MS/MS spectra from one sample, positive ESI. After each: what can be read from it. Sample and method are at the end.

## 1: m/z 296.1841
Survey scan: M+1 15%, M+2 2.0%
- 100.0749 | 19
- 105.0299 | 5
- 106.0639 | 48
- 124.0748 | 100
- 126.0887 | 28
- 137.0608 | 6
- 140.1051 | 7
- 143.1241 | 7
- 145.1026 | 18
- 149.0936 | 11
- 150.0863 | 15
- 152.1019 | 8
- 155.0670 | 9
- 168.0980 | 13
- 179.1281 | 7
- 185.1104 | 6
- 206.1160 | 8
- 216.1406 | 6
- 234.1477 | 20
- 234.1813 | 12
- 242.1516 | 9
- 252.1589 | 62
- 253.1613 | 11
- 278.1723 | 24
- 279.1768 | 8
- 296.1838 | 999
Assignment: Tentative composition C16H26NO4+. This ion alone may not settle the call. (p = 0.51). It comes off at 130 s. CE 21.
Fragment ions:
  296.1838: C16H26NO4+ (precursor)
  278.1723: C16H24NO3+
  242.1516: C16H20NO+
  206.1160: C12H16NO2+
  140.1051: C8H14NO+
  124.0748: C7H10NO+
  106.0639: C7H8N+
  100.0749: C5H10NO+

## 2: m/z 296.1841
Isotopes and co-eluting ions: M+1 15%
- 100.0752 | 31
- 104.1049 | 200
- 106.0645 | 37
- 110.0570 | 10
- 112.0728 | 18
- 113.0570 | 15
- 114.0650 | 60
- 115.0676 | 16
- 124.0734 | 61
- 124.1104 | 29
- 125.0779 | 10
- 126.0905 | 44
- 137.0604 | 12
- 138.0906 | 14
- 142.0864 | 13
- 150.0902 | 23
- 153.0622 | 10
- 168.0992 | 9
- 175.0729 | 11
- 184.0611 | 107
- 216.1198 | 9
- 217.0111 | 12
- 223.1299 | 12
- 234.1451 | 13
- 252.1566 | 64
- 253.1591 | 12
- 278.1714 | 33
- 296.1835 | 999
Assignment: Low-mass fragments fit 150.0902 C9H12NO+, 126.0905 C7H12NO+, 124.1104 C8H14N+, 106.0645 C7H8N+. Formula: undetermined. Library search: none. It comes off at 149 s. CE 21.

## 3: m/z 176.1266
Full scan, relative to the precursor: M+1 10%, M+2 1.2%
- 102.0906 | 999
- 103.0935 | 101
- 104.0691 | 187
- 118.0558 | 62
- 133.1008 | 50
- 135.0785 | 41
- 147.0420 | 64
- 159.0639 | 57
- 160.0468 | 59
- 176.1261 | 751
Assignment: Low-mass fragments fit 102.0906 C5H12NO+. Tentative formulas, best first: C8H18NO3+ 0.14. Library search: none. It comes off at 131 s. CE 12.

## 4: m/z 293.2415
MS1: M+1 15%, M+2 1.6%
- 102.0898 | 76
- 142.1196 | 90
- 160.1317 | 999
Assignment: [M+H]+ of C14H32N2O4; best candidate, uncertain: Edetol, CC(O)CN(CCN(CC(C)O)CC(C)O)CC(C)O. (p = 0.52). It comes off at 123 s. CE 21.
Fragment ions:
  160.1317: C8H18NO2+
  102.0898: C5H12NO+
Ranked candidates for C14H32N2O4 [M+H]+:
  Edetol, CC(O)CN(CCN(CC(C)O)CC(C)O)CC(C)O (52%)
  something else (48%)

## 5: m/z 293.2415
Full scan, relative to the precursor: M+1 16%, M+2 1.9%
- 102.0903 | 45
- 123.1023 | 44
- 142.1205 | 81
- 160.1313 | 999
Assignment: [M+H]+ of C14H32N2O4; best candidate, uncertain: Edetol, CC(O)CN(CCN(CC(C)O)CC(C)O)CC(C)O. This spectrum alone may not be enough to confirm it. (p = 0.63). It comes off at 143 s. CE 21.
Fragment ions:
  160.1313: C8H18NO2+
  142.1205: C8H16NO+
  102.0903: C5H12NO+
Ranked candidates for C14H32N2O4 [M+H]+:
  Edetol, CC(O)CN(CCN(CC(C)O)CC(C)O)CC(C)O (63%)
  something else (37%)

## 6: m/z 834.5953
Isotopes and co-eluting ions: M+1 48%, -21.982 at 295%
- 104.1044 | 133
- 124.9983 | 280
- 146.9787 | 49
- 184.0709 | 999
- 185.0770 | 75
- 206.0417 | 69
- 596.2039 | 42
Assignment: Probably PC 40:6, C48H84NO8P, as [M+H]+. (p = 0.83). It comes off at 137 s. CE 64.3.
Fragment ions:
  184.0709: C5H15NO4P+
  124.9983: C2H6O4P+

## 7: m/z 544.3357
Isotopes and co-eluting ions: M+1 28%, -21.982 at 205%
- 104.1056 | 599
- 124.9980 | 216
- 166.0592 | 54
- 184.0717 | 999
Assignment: Probably LPC 20:4, C28H50NO7P, as [M+H]+. (p = 0.88). It comes off at 137 s. CE 41.
Fragment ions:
  184.0717: C5H15NO4P+
  124.9980: C2H6O4P+
  104.1056: C5H14NO+

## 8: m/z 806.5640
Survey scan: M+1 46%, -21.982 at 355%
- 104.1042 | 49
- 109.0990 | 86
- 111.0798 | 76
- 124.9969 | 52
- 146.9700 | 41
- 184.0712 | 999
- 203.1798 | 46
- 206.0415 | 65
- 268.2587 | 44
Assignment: C46H81NO8P+; most likely C46H80NO8P as [M+H]+. No structure assigned. This scan alone may not settle the call. (p = 0.88). It comes off at 150 s. CE 62.
Fragment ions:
  184.0712: C5H15NO4P+
  111.0798: C7H11O+

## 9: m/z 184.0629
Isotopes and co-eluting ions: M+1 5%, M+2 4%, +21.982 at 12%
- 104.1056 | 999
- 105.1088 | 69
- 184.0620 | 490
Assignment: Tentative composition C5H14NO4S+. (p = 0.64). It comes off at 126 s. CE 12.
Fragment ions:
  184.0620: C5H14NO4S+ (precursor)
  104.1056: C5H14NO+
Ranked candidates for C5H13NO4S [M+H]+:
  choline sulfate, C[N+](C)(C)CCOS(=O)(=O)[O-] (35%)
  something else (65%)

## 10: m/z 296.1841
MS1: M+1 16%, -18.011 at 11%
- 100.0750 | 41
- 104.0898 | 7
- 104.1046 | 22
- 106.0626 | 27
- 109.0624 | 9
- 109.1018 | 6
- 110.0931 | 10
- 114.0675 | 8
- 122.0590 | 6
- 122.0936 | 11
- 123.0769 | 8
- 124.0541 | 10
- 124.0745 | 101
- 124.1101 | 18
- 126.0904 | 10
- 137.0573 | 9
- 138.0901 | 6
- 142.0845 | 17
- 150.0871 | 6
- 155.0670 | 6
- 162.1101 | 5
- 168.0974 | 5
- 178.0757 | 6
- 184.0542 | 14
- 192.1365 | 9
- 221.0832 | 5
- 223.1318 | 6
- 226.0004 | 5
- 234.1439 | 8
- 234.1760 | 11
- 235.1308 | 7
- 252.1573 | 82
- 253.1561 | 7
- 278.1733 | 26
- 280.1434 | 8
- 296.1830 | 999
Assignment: Tentative composition C16H26NO4+. (p = 0.58). It comes off at 139 s. CE 21.
Fragment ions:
  296.1830: C16H26NO4+ (precursor)
  252.1573: C14H22NO3+
  235.1308: C14H19O3+
  192.1365: C12H18NO+
  162.1101: C7H16NO3+
  142.0845: C7H12NO2+
  138.0901: C8H12NO+
  126.0904: C7H12NO+
  124.1101: C8H14N+
  124.0745: C7H10NO+
  122.0590: C7H8NO+
  100.0750: C5H10NO+

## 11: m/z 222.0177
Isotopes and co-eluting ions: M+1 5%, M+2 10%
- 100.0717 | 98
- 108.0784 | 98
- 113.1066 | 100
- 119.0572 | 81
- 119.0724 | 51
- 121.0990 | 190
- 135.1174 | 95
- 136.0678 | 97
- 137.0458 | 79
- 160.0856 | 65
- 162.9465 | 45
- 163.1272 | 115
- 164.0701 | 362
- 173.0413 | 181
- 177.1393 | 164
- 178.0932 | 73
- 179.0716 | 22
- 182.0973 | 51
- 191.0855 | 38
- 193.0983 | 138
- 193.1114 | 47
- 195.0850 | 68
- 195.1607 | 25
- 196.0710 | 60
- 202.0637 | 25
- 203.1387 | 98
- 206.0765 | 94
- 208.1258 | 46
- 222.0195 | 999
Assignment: Formula: undetermined. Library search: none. It comes off at 143 s. CE 15.3.

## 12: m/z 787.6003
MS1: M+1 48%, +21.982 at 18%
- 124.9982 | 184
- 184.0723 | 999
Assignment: Tentative composition C44H85NO8P+. The selected precursor is its M+1 isotope peak. (p = 0.77). It comes off at 139 s. CE 61.

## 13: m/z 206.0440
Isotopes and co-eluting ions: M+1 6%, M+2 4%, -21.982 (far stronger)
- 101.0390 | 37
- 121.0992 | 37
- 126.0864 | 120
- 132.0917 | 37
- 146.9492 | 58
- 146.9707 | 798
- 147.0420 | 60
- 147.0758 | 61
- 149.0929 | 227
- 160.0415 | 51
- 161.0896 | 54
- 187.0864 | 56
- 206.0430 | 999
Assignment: Neutral losses: C3H9N to 146.9707, SO3 to 126.0864. Formula: undetermined. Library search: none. It comes off at 139 s. CE 14.

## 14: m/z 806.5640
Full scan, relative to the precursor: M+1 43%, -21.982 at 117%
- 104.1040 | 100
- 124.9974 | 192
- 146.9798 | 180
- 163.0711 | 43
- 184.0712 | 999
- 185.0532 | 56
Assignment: Tentative composition C44H82NNaO8P+. This ion alone may not settle the call. (p = 0.80). It comes off at 123 s. CE 62.
Fragment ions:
  163.0711: C8H12NaO2+
  146.9798: C2H5NaO4P+

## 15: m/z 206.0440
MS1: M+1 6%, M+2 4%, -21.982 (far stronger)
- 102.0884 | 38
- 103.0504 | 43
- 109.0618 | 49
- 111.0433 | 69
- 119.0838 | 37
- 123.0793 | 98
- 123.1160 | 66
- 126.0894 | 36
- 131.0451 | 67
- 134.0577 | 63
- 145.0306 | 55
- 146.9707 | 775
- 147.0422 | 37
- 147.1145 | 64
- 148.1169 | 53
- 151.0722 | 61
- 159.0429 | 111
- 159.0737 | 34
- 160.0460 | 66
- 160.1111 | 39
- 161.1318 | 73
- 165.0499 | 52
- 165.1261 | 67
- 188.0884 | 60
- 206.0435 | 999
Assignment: Neutral losses: C3H9N to 146.9707. Low-mass fragments fit 111.0433 C6H7O2+. Formula: undetermined. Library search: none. It comes off at 131 s. CE 14.

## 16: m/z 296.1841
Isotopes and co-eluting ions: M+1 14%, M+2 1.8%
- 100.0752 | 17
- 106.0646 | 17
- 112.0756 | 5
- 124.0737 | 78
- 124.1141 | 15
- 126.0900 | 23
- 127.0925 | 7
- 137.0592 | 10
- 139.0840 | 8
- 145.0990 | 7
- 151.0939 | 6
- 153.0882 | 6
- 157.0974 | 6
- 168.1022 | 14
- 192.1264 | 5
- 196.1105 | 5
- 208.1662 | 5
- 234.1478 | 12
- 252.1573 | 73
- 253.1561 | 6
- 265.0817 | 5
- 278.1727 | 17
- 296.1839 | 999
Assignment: Tentative composition C16H26NO4+. (p = 0.58). It comes off at 119 s. CE 21.
Fragment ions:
  296.1839: C16H26NO4+ (precursor)
  278.1727: C16H24NO3+
  252.1573: C14H22NO3+
  196.1105: C14H14N+
  145.0990: C11H13+
  137.0592: C8H9O2+
  126.0900: C7H12NO+
  124.0737: C7H10NO+
  106.0646: C7H8N+
  100.0752: C5H10NO+

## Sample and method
Organism or sample type: Homo sapiens
MS platform: Agilent 6550 QTOF
This injection: clinical group: unexplained infertility; material: follicular fluid; method: HILIC positive mode; sample source: Follicular fluid; fertility status: UI
Data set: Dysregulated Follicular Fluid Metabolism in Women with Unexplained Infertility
